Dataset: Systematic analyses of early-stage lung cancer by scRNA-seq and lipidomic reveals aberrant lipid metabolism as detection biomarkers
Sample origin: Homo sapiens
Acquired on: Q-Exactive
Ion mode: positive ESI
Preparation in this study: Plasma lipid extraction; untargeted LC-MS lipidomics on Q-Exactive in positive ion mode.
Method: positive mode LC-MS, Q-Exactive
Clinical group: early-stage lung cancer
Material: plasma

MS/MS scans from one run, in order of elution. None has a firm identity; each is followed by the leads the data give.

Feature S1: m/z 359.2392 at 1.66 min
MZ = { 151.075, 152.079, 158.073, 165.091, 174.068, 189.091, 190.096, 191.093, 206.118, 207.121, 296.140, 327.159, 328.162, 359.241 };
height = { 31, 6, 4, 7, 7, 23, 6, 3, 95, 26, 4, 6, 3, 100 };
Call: Ion formula C17H36NaO6+; adduct and structure open. This ion alone may not settle the call.

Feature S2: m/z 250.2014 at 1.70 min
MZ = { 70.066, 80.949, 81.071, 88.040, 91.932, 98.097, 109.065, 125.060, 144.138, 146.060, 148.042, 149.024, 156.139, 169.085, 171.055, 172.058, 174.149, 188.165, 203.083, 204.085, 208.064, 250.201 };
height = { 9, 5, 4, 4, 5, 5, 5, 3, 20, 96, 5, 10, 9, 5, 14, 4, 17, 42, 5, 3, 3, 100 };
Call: Unknown.

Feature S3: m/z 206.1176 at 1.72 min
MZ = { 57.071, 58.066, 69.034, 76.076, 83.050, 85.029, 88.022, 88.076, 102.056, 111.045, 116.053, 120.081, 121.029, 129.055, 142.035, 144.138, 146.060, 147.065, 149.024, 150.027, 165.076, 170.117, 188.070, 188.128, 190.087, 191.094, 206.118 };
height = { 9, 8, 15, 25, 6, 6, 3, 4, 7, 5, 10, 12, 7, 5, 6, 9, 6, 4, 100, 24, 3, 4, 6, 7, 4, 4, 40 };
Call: Tentative composition C12H16NO2+. Much of the strong signal is not assigned to this ion.

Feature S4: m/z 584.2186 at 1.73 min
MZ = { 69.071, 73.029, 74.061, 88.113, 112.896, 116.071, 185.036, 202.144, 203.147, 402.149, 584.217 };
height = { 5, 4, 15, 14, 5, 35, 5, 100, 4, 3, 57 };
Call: Fragments with one fitting formula: 116.071 C5H10NO2+, 88.113 C5H14N+, 74.061 C3H8NO+, 69.071 C5H9+.

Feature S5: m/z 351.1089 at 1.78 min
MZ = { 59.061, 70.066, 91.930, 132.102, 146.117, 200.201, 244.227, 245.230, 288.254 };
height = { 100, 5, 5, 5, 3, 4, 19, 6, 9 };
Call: Candidate ion formulas, none certain: C18H15N4O4+, score 0.09. Fragments with one fitting formula: 70.066 C4H8N+, 59.061 C2H7N2+.

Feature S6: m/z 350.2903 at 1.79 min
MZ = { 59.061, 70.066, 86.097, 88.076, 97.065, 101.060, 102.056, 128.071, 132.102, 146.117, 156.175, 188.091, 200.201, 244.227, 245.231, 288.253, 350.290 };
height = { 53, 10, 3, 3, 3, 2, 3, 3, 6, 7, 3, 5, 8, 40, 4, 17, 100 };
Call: Likely formula C18H39NO5 ([M+H]+, ion C18H40NO5+). Estimated probability 0.72.
Possible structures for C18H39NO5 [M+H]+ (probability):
CCCCCCCCN(CCOCCO)CCOCCOCCO (in silico) 0.12
CCCCCCCCN(CCO)CCOCCOCCOCCO 0.06
something else 0.82
Assigned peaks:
m/z 350.290 C18H40NO5+ (precursor)
m/z 288.253 C16H34NO3+
m/z 244.227 C14H30NO2+
m/z 200.201 C12H26NO+
m/z 156.175 C10H22N+
m/z 146.117 C7H16NO2+
m/z 132.102 C6H14NO2+
m/z 128.071 C6H10NO2+
m/z 102.056 C4H8NO2+
m/z 97.065 C6H9O+
m/z 88.076 C4H10NO+
m/z 86.097 C5H12N+
m/z 70.066 C4H8N+

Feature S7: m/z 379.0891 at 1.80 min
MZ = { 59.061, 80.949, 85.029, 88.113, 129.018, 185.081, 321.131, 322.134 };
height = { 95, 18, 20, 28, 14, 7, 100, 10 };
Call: Fragments with one fitting formula: 88.113 C5H14N+, 85.029 C4H5O2+, 59.061 C2H7N2+.

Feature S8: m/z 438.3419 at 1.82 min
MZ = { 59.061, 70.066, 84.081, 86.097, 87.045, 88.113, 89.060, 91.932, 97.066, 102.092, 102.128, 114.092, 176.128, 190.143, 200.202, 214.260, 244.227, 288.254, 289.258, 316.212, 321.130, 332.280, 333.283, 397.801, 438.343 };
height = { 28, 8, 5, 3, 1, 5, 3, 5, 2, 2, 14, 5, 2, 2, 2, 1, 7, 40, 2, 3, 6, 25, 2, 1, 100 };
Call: Likely formula C22H47NO7 ([M+H]+, ion C22H48NO7+). Estimated probability 0.75.
Possible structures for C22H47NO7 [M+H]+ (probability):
CCCCCCCCN(CCOCCOCCO)CCOCCOCCOCCO (in silico) 0.19
something else 0.81
Assigned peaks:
m/z 438.343 C22H48NO7+ (precursor)
m/z 332.280 C18H38NO4+
m/z 288.254 C16H34NO3+
m/z 244.227 C14H30NO2+
m/z 190.143 C9H20NO3+
m/z 176.128 C8H18NO3+
m/z 114.092 C6H12NO+
m/z 102.128 C6H16N+
m/z 102.092 C5H12NO+
m/z 97.066 C6H9O+
m/z 89.060 C4H9O2+
m/z 88.113 C5H14N+
m/z 86.097 C5H12N+
m/z 84.081 C5H10N+
m/z 70.066 C4H8N+

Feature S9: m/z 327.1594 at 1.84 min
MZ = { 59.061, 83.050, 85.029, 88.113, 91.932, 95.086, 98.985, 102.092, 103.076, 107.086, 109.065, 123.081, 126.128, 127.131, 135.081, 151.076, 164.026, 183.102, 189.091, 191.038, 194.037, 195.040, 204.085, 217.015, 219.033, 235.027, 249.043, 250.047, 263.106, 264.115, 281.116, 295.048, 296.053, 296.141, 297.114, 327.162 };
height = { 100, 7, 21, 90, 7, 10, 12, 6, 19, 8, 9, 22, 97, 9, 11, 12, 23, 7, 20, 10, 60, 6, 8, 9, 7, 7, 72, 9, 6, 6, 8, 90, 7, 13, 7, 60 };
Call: Likely metal adduct ion. Estimated probability 0.56.

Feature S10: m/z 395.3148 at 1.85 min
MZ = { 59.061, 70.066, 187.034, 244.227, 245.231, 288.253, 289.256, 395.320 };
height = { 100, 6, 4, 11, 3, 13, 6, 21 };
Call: Fragments with one fitting formula: 70.066 C4H8N+, 59.061 C2H7N2+.

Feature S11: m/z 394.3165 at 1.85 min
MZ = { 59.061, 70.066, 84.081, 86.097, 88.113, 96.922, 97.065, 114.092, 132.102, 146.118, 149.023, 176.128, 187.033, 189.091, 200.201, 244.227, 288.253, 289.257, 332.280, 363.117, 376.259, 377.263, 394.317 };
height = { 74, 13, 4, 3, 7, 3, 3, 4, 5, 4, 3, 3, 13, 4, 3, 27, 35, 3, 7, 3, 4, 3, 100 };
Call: Likely formula C20H43NO6 ([M+H]+, ion C20H44NO6+).

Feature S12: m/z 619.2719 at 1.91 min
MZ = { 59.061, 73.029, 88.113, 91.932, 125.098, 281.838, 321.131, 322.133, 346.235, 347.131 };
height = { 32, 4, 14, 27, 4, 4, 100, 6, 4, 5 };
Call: Fragments with one fitting formula: 88.113 C5H14N+, 59.061 C2H7N2+.

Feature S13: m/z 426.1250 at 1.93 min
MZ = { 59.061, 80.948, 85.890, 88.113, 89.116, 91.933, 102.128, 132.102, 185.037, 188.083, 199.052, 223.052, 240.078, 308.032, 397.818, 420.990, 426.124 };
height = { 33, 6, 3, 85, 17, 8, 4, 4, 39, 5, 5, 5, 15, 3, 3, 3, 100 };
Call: Candidate ion formulas, none certain: C16H20N5O9+, score 0.21. Fragments with one fitting formula: 88.113 C5H14N+, 59.061 C2H7N2+.

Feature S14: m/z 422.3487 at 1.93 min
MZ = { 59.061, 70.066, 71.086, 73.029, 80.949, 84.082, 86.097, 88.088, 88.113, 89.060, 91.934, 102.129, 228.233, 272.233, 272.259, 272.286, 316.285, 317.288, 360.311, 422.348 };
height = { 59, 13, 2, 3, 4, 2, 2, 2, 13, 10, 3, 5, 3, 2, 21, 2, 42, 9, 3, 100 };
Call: Tentative composition C22H48NO6+. Estimated probability 0.61.
Possible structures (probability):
CCCCCCCCCC[N+](CCOCCO)(CCOCCO)CCOCCO as [M]+ (in silico) 0.13
CCCCCCCCCCN(CCOCCOCCO)CCOCCOCCO as [M+H]+ 0.09
something else 0.78
Assigned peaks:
m/z 422.348 C22H48NO6+ (precursor)
m/z 360.311 C20H42NO4+
m/z 316.285 C18H38NO3+
m/z 272.259 C16H34NO2+
m/z 228.233 C14H30NO+
m/z 102.129 C6H16N+
m/z 88.113 C5H14N+
m/z 73.029 C3H5O2+
m/z 70.066 C4H8N+

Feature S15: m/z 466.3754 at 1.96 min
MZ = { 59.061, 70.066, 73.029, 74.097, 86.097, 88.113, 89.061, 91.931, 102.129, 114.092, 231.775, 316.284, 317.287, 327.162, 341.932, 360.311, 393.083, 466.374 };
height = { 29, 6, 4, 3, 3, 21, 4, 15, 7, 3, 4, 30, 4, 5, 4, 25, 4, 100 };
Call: Tentative composition C24H52NO7+. Estimated probability 0.53.
Assigned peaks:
m/z 466.374 C24H52NO7+ (precursor)
m/z 360.311 C20H42NO4+
m/z 316.284 C18H38NO3+
m/z 114.092 C6H12NO+
m/z 102.129 C6H16N+
m/z 88.113 C5H14N+
m/z 86.097 C5H12N+
m/z 74.097 C4H12N+
m/z 73.029 C3H5O2+
m/z 70.066 C4H8N+

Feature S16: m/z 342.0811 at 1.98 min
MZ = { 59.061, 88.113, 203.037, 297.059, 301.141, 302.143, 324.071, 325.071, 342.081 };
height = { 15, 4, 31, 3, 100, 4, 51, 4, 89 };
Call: Ion formula C18H14ClFN3O+; adduct and structure open.
